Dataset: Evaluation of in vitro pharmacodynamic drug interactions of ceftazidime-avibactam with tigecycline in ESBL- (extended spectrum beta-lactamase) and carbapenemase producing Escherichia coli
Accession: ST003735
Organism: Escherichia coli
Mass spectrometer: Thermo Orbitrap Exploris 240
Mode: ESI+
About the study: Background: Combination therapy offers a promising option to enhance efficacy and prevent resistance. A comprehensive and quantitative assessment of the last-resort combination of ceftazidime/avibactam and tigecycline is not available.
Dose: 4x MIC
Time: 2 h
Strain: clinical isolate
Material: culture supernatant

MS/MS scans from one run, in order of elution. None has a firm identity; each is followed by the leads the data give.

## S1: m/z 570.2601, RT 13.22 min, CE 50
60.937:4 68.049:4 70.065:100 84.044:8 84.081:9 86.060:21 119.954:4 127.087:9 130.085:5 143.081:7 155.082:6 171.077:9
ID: Small ions: 155.082 C7H11N2O2+, 143.081 C6H11N2O2+, 127.087 C6H11N2O+, 86.060 C4H8NO+, 84.081 C5H10N+, 84.044 C4H6NO+, 70.065 C4H8N+. Commonly read as 70.065 (proline immonium), though other structures fit. Candidate ion formulas, none certain: C28H41N3NaO6S+ (score 0.11, explains 84%). The spectrum may be mixed.

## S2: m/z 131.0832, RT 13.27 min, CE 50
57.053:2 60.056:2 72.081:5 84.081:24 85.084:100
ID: Small ions: 84.081 C5H10N+, 72.081 C4H10N+. Commonly read as 84.081 (lysine or pipecolate immonium), though other structures fit. The spectrum may be mixed.

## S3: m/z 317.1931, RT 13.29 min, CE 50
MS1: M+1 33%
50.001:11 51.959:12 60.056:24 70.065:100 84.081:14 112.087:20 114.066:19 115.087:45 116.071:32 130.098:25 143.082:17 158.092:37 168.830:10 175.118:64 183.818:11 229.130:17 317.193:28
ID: Small ions: 158.092 C6H12N3O2+, 143.082 C6H11N2O2+, 130.098 C5H12N3O+, 116.071 C5H10NO2+, 115.087 C5H11N2O+, 114.066 C4H8N3O+, 112.087 C5H10N3+, 84.081 C5H10N+, 70.065 C4H8N+. Commonly read as 70.065 (proline immonium), though other structures fit.

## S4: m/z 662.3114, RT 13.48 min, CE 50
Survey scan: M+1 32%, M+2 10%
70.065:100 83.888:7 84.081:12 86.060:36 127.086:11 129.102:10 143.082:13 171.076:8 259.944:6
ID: Small ions: 129.102 C6H13N2O+, 127.086 C6H11N2O+, 86.060 C4H8NO+, 84.081 C5H10N+, 70.065 C4H8N+. Commonly read as 70.065 (proline immonium), though other structures fit.

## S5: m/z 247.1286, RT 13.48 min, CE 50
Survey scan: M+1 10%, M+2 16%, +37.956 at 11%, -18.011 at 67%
70.065:100[C4H8N+ loss of C6H11NO5] 72.081:88[C4H10N+ loss of C6H9NO5] 74.024:9[C2H4NO2+ loss of C8H15NO3] 76.001:8 79.919:8 84.081:43[C5H10N+ loss of C5H9NO5] 85.084:22 86.096:9[C5H12N+ loss of C5H7NO5] 98.096:11[C6H12N+ loss of C4H7NO5] 110.071:24 142.086:28[C7H12NO2+ loss of C3H7NO3] 156.077:13 158.062:11 184.197:8
ID: Tentative composition C10H19N2O5+.

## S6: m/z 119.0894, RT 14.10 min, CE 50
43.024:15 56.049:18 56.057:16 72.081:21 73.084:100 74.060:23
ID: Mass differences fit CH2O2 to 73.084.

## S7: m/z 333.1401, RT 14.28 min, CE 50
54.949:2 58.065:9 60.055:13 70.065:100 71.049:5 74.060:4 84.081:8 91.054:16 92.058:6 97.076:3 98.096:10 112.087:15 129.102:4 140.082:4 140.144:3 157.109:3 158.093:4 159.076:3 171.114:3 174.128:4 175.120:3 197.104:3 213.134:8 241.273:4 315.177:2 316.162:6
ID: Candidate ion formulas, none certain: C12H21N4O7+ (score 0.65, explains 86%). Top candidate: [M+H]+ of C12H20N4O7. If C12H21N4O7+: main product ions: 213.134 C9H17N4O2+, 129.102 C6H13N2O+, 112.087 C5H10N3+, 98.096 C6H12N+, 91.054 C7H7+, 84.081 C5H10N+, 74.060 C3H8NO+, 71.049 C4H7O+, 70.065 C4H8N+, 58.065 C3H8N+. The spectrum may be mixed.

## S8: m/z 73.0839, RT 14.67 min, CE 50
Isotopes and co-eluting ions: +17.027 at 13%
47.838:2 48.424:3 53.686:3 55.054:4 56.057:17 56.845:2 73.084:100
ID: The ion is C4H10N+. The selected precursor is its M+1 isotope peak.
